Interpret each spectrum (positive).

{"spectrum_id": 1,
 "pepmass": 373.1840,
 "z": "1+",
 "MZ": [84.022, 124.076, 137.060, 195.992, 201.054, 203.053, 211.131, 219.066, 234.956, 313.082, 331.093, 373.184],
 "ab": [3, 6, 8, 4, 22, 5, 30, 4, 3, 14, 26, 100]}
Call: Mass differences fit C6H10O5 to 211.131. Small ions: 124.076 C7H10NO+. Eluted at 154 s.

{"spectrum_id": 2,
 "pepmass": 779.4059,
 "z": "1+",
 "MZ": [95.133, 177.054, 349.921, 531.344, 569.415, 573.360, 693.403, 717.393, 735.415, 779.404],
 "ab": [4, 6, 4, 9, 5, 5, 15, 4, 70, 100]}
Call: Mass differences fit CO2 to 735.415, C3H2O3 to 693.403. Eluted at 201 s.

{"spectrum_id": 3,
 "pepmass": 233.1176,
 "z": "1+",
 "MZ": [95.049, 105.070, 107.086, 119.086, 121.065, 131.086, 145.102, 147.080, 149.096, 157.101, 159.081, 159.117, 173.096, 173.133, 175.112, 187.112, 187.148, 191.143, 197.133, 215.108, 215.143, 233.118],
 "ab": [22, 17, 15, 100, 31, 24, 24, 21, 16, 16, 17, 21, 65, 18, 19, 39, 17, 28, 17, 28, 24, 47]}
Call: Ion formula C14H17O3+; adduct and structure open. A better scan would help confirm this. Eluted at 203 s.
Assigned peaks: 233.118 = C14H17O3+ precursor | 215.108 = C14H15O2+ | 187.112 = C13H15O+ | 175.112 = C12H15O+ | 173.096 = C12H13O+ | 159.117 = C12H15+ | 159.081 = C11H11O+ | 157.101 = C12H13+ | 149.096 = C10H13O+ | 147.080 = C10H11O+ | 145.102 = C11H13+ | 131.086 = C10H11+ | 121.065 = C8H9O+ | 119.086 = C9H11+ | 107.086 = C8H11+ | 105.070 = C8H9+ | 95.049 = C6H7O+

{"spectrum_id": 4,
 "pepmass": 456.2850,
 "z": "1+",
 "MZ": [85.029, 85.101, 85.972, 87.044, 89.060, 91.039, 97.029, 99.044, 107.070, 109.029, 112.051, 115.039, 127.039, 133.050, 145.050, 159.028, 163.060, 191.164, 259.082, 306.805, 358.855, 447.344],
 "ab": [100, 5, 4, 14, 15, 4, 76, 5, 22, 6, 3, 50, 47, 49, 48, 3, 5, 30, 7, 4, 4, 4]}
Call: Small ions: 127.039 C6H7O3+, 115.039 C5H7O3+, 109.029 C6H5O2+, 107.070 C4H11O3+, 97.029 C5H5O2+, 89.060 C4H9O2+, 87.044 C4H7O2+, 85.101 C6H13+, 85.029 C4H5O2+. Eluted at 204 s.

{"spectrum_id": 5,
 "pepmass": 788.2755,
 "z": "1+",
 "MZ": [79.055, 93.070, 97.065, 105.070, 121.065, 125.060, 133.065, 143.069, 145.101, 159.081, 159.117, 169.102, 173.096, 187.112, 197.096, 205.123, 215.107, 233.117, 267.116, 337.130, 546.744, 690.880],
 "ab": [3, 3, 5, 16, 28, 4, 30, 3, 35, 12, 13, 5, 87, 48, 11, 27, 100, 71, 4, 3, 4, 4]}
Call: Small ions: 169.102 C13H13+, 159.117 C12H15+, 145.101 C11H13+, 121.065 C8H9O+, 105.070 C8H9+, 97.065 C6H9O+. Eluted at 228 s.

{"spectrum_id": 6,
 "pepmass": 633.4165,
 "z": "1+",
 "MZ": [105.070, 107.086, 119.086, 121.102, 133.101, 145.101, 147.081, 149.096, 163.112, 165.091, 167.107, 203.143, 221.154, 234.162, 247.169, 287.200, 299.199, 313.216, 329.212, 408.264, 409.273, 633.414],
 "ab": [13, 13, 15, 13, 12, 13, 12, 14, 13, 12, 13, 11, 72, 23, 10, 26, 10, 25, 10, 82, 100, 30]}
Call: Formula candidates: C40H57O6+ (97% of fragment height). Top candidate: [M+H]+ of C40H56O6. Assuming C40H57O6+: peaks explained: 409.273 C27H37O3+, 329.212 C21H29O3+, 313.216 C21H29O2+, 287.200 C19H27O2+, 247.169 C16H23O2+, 221.154 C14H21O2+, 203.143 C14H19O+, 167.107 C10H15O2+, 165.091 C10H13O2+, 163.112 C11H15O+, 149.096 C10H13O+, 147.081 C10H11O+, 145.101 C11H13+, 133.101 C10H13+, 121.102 C9H13+, 119.086 C9H11+, 107.086 C8H11+, 105.070 C8H9+. Eluted at 257 s.

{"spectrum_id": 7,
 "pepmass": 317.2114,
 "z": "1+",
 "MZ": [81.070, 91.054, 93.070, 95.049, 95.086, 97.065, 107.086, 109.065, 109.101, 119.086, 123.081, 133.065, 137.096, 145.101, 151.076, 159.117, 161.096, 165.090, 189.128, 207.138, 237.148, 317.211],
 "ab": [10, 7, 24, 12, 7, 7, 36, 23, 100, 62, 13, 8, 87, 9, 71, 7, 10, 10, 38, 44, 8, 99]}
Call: Likely formula C20H28O3 ([M+H]+, ion C20H29O3+). Eluted at 277 s.
Possible structures for C20H28O3 [M+H]+ (probability): hydroxyretinoate, CC(C=CC1=C(C)C(O)CCC1(C)C)=CC=CC(C)=CC(=O)O 18% | CC(C=CC1=C(C)C(=O)C(O)CC1(C)C)=CC=CC(C)=CCO 7% | CC(C=CC=C(C)C=CC(=O)C1(C)CC(O)CC1(C)C)=CC=O 5% | CC(C=CC=C(C)C=CC12OC1(C)CC(O)CC2(C)C)=CC=O (in silico) 3% | none of these 67%
Assigned peaks: 317.211 = C20H29O3+ precursor | 237.148 = C14H21O3+ | 207.138 = C13H19O2+ | 189.128 = C13H17O+ | 165.090 = C10H13O2+ | 161.096 = C11H13O+ | 159.117 = C12H15+ | 151.076 = C9H11O2+ | 145.101 = C11H13+ | 137.096 = C9H13O+ | 133.065 = C9H9O+ | 123.081 = C8H11O+ | 119.086 = C9H11+ | 109.101 = C8H13+ | 109.065 = C7H9O+ | 107.086 = C8H11+ | 97.065 = C6H9O+ | 95.086 = C7H11+ | 95.049 = C6H7O+ | 93.070 = C7H9+ | 91.054 = C7H7+ | 81.070 = C6H9+

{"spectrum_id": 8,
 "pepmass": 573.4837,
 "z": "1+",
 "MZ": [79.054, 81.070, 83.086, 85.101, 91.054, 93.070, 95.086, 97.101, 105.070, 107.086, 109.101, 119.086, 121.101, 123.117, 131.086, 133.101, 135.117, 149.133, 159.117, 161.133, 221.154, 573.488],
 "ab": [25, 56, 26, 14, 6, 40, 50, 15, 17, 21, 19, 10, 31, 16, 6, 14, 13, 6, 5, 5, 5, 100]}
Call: Tentative composition C35H66NaO4+. Another ion of the same compound would help confirm this. Eluted at 314 s.
Assigned peaks: 573.488 = C35H66NaO4+ precursor | 221.154 = C14H21O2+ | 161.133 = C12H17+ | 159.117 = C12H15+ | 149.133 = C11H17+ | 135.117 = C10H15+ | 133.101 = C10H13+ | 131.086 = C10H11+ | 123.117 = C9H15+ | 121.101 = C9H13+ | 119.086 = C9H11+ | 109.101 = C8H13+ | 107.086 = C8H11+ | 105.070 = C8H9+ | 97.101 = C7H13+ | 95.086 = C7H11+ | 93.070 = C7H9+ | 91.054 = C7H7+ | 85.101 = C6H13+ | 83.086 = C6H11+ | 81.070 = C6H9+ | 79.054 = C6H7+

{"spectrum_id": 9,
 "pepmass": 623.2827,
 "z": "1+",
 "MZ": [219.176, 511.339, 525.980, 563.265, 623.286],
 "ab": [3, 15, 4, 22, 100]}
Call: Tentative composition C33H44NaO10+. Eluted at 329 s.

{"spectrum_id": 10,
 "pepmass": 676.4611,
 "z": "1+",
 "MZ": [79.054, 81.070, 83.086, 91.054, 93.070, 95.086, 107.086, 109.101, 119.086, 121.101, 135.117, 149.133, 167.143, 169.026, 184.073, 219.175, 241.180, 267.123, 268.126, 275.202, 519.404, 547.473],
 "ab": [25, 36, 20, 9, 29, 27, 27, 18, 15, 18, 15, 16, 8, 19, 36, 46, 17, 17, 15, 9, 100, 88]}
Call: Small ions: 167.143 C11H19O+, 149.133 C11H17+, 135.117 C10H15+, 121.101 C9H13+, 119.086 C9H11+, 109.101 C8H13+, 107.086 C8H11+, 95.086 C7H11+, 93.070 C7H9+, 91.054 C7H7+, 83.086 C6H11+, 81.070 C6H9+, 79.054 C6H7+. Eluted at 336 s.

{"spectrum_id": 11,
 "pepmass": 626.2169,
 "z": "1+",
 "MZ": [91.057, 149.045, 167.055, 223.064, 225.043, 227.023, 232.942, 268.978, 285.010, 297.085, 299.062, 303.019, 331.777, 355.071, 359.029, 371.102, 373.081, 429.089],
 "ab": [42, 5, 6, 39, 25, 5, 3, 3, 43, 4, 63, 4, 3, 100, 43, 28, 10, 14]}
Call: Likely siloxane background ion. Eluted at 387 s.

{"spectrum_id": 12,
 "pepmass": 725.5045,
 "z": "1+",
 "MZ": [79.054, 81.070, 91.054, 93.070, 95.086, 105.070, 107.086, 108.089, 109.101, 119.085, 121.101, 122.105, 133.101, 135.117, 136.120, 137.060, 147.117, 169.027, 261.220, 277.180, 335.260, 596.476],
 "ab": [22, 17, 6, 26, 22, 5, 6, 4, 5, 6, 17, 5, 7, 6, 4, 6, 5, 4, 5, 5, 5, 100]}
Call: Small ions: 135.117 C10H15+, 133.101 C10H13+, 121.101 C9H13+, 119.085 C9H11+, 107.086 C8H11+, 105.070 C8H9+, 95.086 C7H11+, 93.070 C7H9+, 91.054 C7H7+, 81.070 C6H9+, 79.054 C6H7+. Eluted at 439 s.

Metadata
Sample origin: Cucumis melo
MS platform: Q Exactive
Treatment: uninoculated control
Material: leaf 3
Project: bacterized plants
